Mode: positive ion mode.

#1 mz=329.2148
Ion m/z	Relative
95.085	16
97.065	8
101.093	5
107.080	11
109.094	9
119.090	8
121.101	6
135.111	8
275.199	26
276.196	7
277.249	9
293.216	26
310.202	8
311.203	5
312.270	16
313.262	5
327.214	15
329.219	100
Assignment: Mass differences fit H2O to 311.203. By mass alone: 121.101 C9H13+. No formula scored well. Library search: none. Eluted at 18.3 min.

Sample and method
Source: Bacteria (unidentified marine isolate)
Mass spectrometer: micrOTOF-Q II
Extract: ethyl acetate
Medium: A1 liquid medium
Insecticidal activity class: C
Material: bacterial culture extract
Method: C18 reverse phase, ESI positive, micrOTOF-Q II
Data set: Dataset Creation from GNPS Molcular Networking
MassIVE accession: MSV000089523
